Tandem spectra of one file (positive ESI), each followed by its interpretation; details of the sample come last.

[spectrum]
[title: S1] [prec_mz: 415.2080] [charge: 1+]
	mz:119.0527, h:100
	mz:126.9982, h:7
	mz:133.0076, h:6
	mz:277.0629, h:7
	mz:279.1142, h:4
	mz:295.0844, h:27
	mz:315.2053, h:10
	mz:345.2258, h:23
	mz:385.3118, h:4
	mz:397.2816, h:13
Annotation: Tentative composition C24H31O6+. A better scan would help confirm this. Some main peaks are unassigned, so the spectrum may be mixed. Eluted at 22.7 min.

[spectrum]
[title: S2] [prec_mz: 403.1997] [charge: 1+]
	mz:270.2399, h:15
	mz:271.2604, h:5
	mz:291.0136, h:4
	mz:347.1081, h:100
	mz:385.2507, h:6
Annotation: Tentative composition C23H32O4P+. A better scan would help confirm this. Some main peaks are unassigned, so the spectrum may be mixed. Eluted at 22.8 min.

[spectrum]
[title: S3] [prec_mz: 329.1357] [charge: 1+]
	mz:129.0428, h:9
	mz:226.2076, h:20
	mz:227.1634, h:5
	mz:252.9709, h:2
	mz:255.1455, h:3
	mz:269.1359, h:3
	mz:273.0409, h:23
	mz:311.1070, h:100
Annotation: Tentative composition C19H21O5+. A better scan would help confirm this. Some main peaks are unassigned, so the spectrum may be mixed. Eluted at 22.6 min.

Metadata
Organism or sample type: Homo sapiens
MS platform: LTQ Orbitrap Velos
Preparation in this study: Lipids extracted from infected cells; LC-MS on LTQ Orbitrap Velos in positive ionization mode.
Time: 60 h post-infection
Strain: 2B4
Treatment: mock infection
Material: cells
Dose: MOI 5
Method: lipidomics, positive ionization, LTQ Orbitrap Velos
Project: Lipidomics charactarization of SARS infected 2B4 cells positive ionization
Tags: proteomics
